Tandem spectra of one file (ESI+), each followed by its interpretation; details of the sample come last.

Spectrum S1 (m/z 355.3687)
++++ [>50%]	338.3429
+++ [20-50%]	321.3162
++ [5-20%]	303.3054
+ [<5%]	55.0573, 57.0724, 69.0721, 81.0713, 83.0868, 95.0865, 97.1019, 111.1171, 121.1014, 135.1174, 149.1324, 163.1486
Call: Best ion formula, uncertain: C22H47N2O+. (p = 0.81). Retention 4.5 min.
Fragment ions: 338.3429 = C22H44NO+

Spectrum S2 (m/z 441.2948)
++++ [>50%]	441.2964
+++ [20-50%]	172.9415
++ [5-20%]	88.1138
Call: The ion is C26H42NaO4+. This ion alone may not settle the call. Retention 5.0 min.

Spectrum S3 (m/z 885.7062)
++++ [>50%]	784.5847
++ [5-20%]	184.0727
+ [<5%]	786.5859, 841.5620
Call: Probably PC 42:3, C50H94NO8P, as [M+NH4]+. (p = 0.85). Retention 6.5 min.
Fragment ions: 184.0727 = C5H15NO4P+; 784.5847 = C44H83NO8P+

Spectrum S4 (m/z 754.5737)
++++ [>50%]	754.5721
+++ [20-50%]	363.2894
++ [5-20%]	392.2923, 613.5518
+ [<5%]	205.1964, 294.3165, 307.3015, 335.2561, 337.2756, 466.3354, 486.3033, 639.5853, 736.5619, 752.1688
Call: Tentatively the lipid PE O-38:4 (C43H80NO7P, [M+H]+). (p = 0.60). Retention 7.6 min.
Fragment ions: 307.3015 = C21H39O+; 363.2894 = C23H39O3+; 392.2923 = C20H43NO4P+; 754.5721 = C43H81NO7P+ precursor

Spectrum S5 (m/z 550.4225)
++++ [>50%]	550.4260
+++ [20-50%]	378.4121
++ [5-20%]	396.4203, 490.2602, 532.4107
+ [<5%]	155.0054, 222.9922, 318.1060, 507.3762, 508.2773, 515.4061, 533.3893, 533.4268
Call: Likely formula C29H60NO6P ([M+H]+, ion C29H61NO6P+). This scan alone may not settle the call. (p = 0.71). Retention 5.7 min.
Fragment ions: 378.4121 = C26H52N+; 396.4203 = C26H54NO+; 532.4107 = C29H59NO5P+; 550.4260 = C29H61NO6P+ precursor

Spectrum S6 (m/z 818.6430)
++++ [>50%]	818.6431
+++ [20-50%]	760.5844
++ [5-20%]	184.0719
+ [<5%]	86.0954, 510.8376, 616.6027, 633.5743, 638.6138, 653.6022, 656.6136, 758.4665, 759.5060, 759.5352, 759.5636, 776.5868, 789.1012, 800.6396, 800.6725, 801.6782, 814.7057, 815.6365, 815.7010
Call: Best ion formula, uncertain: C47H90NNaO6P+. This ion alone may not settle the call. Retention 7.6 min.

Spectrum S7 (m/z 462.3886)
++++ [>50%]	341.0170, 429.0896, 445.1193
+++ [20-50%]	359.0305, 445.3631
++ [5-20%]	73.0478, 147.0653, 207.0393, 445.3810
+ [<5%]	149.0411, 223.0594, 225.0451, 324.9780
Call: Likely siloxane background ion. (p = 0.95). Retention 6.0 min.

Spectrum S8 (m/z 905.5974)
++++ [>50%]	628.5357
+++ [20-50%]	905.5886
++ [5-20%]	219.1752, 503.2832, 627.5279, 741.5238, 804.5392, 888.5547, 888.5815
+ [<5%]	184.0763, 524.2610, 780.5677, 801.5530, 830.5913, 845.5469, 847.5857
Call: Tentatively the lipid PI 38:4 (C47H83O13P, [M+NH4]+). The selected precursor is its M+1 isotope peak. (p = 0.50). Retention 5.8 min.

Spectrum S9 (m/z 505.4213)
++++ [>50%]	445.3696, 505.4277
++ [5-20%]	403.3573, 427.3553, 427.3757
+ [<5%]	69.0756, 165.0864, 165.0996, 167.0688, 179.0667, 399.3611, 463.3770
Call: Losses from the precursor: C6H6 to 427.3757. Ranked ion formulas (unconfirmed): C32H57O4+, score 0.24. Retention 6.0 min.

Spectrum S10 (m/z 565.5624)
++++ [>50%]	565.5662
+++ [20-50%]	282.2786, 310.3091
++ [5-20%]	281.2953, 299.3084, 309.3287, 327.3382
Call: The ion is C36H73N2O2+. Class: Fatty Acyls. (p = 1.00). Retention 7.8 min.
Fragment ions: 281.2953 = C18H37N2+; 282.2786 = C18H36NO+; 309.3287 = C20H41N2+; 327.3382 = C20H43N2O+; 565.5662 = C36H73N2O2+ precursor

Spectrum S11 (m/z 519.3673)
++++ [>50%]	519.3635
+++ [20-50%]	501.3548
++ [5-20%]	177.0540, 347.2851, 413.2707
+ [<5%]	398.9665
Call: Best ion formula, uncertain: C29H52NaO6+. (p = 0.76). Retention 4.4 min.
Fragment ions: 177.0540 = C10H9O3+; 501.3548 = C29H50NaO5+; 519.3635 = C29H52NaO6+ precursor
Structure candidates for C29H52O6 [M+Na]+, most likely first: 0.17 CCCCCCCCCCCCCCCCC(O)CC1CC(O)CC2(CC3OC(=O)CCC3O2)O1 (in silico); 0.83 other

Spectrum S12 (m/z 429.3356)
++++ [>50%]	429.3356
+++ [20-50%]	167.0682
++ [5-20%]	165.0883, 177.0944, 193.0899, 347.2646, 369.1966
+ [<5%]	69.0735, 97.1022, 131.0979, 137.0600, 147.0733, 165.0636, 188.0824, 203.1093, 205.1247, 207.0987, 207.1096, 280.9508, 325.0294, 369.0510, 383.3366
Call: Best ion formula, uncertain: C28H45O3+. Retention 4.9 min.

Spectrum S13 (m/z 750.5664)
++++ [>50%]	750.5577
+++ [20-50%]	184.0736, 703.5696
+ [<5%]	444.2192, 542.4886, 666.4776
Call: Ranked ion formulas (unconfirmed): C47H76NO6+, score 0.22. Retention 5.8 min.

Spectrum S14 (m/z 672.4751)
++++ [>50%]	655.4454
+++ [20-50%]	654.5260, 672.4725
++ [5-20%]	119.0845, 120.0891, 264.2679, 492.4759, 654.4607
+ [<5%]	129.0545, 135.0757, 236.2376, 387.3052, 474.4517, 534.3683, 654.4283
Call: Best ion formula, uncertain: C40H64NO7+. The selected precursor is its M+2 isotope peak. (p = 0.61). Retention 5.5 min.

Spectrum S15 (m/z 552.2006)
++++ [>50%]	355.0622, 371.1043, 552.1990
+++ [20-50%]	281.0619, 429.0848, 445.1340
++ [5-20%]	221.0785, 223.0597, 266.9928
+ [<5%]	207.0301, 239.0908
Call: Ranked ion formulas (unconfirmed): C19H35N3NaO14+, score 0.13. Retention 5.4 min.

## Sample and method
Sample origin: Homo sapiens
This injection: material: plasma; time: visit 1; clinical group: metabolic syndrome
Title: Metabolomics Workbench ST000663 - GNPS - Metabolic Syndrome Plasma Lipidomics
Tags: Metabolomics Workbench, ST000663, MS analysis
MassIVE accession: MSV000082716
